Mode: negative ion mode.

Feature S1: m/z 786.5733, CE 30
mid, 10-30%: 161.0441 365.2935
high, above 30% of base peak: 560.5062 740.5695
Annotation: Tentative composition C43H80NO11-. It comes off at 537 s.
Peak assignments: m/z 365.2935 C22H39NO3-•; m/z 560.5062 C36H66NO3-; m/z 740.5695 C42H78NO9- (loss of CH2O2)

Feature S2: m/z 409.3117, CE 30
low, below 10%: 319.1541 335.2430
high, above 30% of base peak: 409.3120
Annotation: Tentative composition C28H41O2-. This scan alone may not settle the call. It comes off at 550 s.

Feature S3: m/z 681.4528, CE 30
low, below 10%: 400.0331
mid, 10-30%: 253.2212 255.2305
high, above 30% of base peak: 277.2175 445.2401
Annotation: Tentative composition C36H67NaO8P-. This ion alone may not settle the call. It comes off at 588 s.
Peak assignments: m/z 277.2175 C18H29O2-

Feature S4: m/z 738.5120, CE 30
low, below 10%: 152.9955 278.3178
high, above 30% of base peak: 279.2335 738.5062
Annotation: C41H73NO8P-; most likely C41H74NO8P as [M-H]-. No structure assigned. This scan alone may not settle the call. It comes off at 605 s.
Peak assignments: m/z 152.9955 C3H6O5P-; m/z 279.2335 C18H31O2-; m/z 738.5062 C41H73NO8P- precursor
Possible structures for C41H74NO8P [M-H]- (probability): LNAPE 18:2/N-18:2, CCCCCC=CCC=CCCCCCCCC(=O)NCCOP(=O)(O)OCC(O)COC(=O)CCCCCCCC=CCC=CCCCCC, p=0.27; not listed, p=0.73

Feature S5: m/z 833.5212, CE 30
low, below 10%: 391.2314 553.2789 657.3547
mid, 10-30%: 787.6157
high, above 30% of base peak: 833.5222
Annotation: Tentative composition C43H78O13P-. It comes off at 609 s.

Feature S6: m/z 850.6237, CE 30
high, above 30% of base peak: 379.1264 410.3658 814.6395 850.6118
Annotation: Tentative composition C46H89ClNO10-. This ion alone may not settle the call. It comes off at 612 s.
Peak assignments: m/z 814.6395 C46H88NO10- (loss of HCl); m/z 850.6118 C46H89ClNO10- precursor

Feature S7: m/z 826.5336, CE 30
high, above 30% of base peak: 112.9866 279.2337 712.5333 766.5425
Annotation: Likely the lipid HexCer 34:2;O3 (C40H75NO9, [M+CF3COO]-). This ion alone may not settle the call. It comes off at 618 s.

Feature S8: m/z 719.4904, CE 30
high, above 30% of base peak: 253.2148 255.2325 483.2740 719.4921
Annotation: Tentative composition C38H72O10P-. It comes off at 628 s.
Peak assignments: m/z 255.2325 C16H31O2-; m/z 483.2740 C22H44O9P-; m/z 719.4921 C38H72O10P- precursor

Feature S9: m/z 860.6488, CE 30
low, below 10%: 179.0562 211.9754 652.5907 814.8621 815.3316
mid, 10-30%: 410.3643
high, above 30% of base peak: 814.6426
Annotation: Composition C47H90NO12-; not identified further. This scan alone may not settle the call. It comes off at 633 s.
Peak assignments: m/z 179.0562 C6H11O6-; m/z 410.3643 C25H48NO3-; m/z 652.5907 C40H78NO5-; m/z 814.6426 C46H88NO10- (loss of CH2O2)

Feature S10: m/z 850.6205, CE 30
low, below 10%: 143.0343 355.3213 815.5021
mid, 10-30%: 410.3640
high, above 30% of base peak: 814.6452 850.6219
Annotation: Tentative composition C46H89ClNO10-. This ion alone may not settle the call. It comes off at 634 s.

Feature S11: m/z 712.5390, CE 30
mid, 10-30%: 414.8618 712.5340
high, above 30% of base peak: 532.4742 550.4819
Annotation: C40H74NO9-; most likely C40H75NO9 as [M-H]-. No structure assigned. Class: Sphingolipids. It comes off at 637 s.
Peak assignments: m/z 532.4742 C34H62NO3- (loss of C6H12O6); m/z 550.4819 C34H64NO4- (loss of C6H10O5); m/z 712.5340 C40H74NO9- precursor

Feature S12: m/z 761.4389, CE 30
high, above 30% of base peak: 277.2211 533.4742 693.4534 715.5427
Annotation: Composition C40H67NaO10P-; not identified further. This ion alone may not settle the call. Some main peaks are unassigned, so the spectrum may be mixed. It comes off at 638 s.

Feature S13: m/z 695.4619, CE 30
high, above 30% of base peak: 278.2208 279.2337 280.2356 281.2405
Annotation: Tentatively the lipid PA 36:5 (C39H67O8P, [M-H]-). What was isolated is the M+2 isotope of that ion. It comes off at 642 s.

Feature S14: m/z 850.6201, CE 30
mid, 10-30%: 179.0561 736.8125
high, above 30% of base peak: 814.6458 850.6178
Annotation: Tentative composition C46H89ClNO10-. This ion alone may not settle the call. It comes off at 644 s.

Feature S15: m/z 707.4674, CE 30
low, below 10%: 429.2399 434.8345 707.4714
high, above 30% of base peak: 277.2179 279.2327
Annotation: Likely CCC=CCC=CCC=CCCCCCCCC(=O)OC(COC(=O)CCCCCCCC=CCC=CCCCCC)COP(=O)(O)OC or a close isomer (C40H69O8P, [M-H]-). Class: Glycerophospholipids. It comes off at 644 s.
Peak assignments: m/z 277.2179 C18H29O2-; m/z 279.2327 C18H31O2-; m/z 429.2399 C22H38O6P-; m/z 707.4714 C40H68O8P- precursor

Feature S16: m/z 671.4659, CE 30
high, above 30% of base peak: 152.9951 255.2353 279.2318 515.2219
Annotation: Composition C37H68O8P-; not identified further. This scan alone may not settle the call. It comes off at 654 s.

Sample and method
Source: Ipomoea batatas
Instrument: Shimadzu LCMS-9030
Extract: 80% methanol
Method: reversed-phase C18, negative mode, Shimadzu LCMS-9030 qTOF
Material: leaves
Strain: Atacama
Run details: number: 2; chromatography: Reversed phase; Shim pack Velox C18 (100 x 2.1 mm, 2.7 um)
Dataset: Metabolomic profiles of sweet potato (Ipomoea batatas) cultivars: Insights into biochemical differences
